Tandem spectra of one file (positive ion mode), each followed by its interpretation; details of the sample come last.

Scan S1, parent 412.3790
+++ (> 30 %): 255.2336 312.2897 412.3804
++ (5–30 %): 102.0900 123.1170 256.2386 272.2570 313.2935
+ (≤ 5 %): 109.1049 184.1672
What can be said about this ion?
C25H50NO3+; most likely C25H49NO3 as [M+H]+. No structure assigned. Elutes at 428 s.

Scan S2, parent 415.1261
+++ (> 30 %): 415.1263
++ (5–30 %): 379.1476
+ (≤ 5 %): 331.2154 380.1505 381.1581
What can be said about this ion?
Best ion formula, uncertain: C25H25ClNaS+. This scan alone may not settle the call. Elutes at 267 s.

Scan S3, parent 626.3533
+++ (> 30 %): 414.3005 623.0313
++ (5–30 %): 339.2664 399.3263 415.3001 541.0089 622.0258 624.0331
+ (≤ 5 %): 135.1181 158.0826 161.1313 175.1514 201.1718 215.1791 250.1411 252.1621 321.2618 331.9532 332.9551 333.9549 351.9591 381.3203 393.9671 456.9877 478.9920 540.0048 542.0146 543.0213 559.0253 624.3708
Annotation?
C32H52NO11+; most likely C32H51NO11 as [M+H]+. No structure assigned. Some main peaks are unassigned, so the spectrum may be mixed. Elutes at 317 s.

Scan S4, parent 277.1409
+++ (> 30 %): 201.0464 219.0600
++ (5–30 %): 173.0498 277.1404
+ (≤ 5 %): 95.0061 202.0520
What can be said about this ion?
Composition C14H22NaO4+; not identified further. This ion alone may not settle the call. Some main peaks are unassigned, so the spectrum may be mixed. Elutes at 331 s.

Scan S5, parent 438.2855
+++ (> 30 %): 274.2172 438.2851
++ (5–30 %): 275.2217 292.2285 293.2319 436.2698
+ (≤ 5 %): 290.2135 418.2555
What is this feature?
Best ion formula, uncertain: C24H40NO6+. Elutes at 284 s.
Assigned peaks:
  274.2172: C18H28NO+
  292.2285: C18H30NO2+
  438.2851: C24H40NO6+ (precursor)

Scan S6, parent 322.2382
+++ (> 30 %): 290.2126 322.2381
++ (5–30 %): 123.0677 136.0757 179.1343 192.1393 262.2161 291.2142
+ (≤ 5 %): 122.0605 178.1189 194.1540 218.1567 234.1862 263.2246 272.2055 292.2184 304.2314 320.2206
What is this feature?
[M+H]+ of C19H31NO3; a weak lead is methyl 12-(5-hydroxy-6-methyl-2-pyridinyl)dodecanoate, COC(=O)CCCCCCCCCCCc1ccc(O)c(C)n1 or something close to it. Elutes at 318 s.
Candidates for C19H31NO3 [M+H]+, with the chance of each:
  27% methyl 12-(5-hydroxy-6-methyl-2-pyridinyl)dodecanoate, COC(=O)CCCCCCCCCCCc1ccc(O)c(C)n1
  73% not listed
Assigned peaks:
  122.0605: C7H8NO+
  136.0757: C8H10NO+
  192.1393: C12H18NO+
  290.2126: C18H28NO2+ (loss of CH4O)
  322.2381: C19H32NO3+ (precursor)

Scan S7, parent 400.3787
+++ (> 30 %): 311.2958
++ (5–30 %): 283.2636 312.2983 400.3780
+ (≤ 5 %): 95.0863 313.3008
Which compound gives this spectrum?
Best ion formula, uncertain: C24H50NO3+. Elutes at 497 s.
Candidates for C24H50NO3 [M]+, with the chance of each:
  45% 2-hydroxyethyl-dimethyl-(2-octadecanoyloxyethyl)azanium, CCCCCCCCCCCCCCCCCC(=O)OCC[N+](C)(C)CCO
  55% not listed
Assigned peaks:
  95.0863: C7H11+
  283.2636: C18H35O2+
  311.2958: C20H39O2+ (loss of C4H11NO)
  400.3780: C24H50NO3+ (precursor)

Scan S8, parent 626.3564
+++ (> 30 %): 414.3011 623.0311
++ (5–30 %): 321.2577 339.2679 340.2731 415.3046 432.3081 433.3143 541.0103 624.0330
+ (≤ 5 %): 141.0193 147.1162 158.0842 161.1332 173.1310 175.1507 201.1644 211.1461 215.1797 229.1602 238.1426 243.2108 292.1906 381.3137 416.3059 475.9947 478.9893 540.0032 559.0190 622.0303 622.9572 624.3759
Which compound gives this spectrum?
C32H52NO11+; most likely C32H51NO11 as [M+H]+. No structure assigned. Likely class: Steroids and steroid derivatives. Elutes at 319 s.
Candidates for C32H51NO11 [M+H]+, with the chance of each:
  26% Glycochenodeoxycholic acid 3-glucuronide, CC(CCC(=O)NCC(=O)O)C1CCC2C3C(O)CC4CC(OC5OC(C(=O)O)C(O)C(O)C5O)CCC4(C)C3CCC12C
  11% CC(CCC(=O)NCC(=O)O)C1CCC2C3CCC4CC(OC5OC(C(=O)O)C(O)C(O)C5O)CCC4(C)C3CC(O)C12C (in silico)
  63% not listed
Assigned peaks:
  161.1332: C12H17+
  215.1797: C16H23+
  321.2577: C24H33+
  339.2679: C24H35O+
  414.3011: C26H40NO3+

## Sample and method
Sample origin: Homo sapiens
MS platform: maXis
Preparation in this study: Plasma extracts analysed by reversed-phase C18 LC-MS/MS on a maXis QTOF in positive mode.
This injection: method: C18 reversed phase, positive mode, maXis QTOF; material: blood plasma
Data set: ONR - Human-Plasma - QTOF
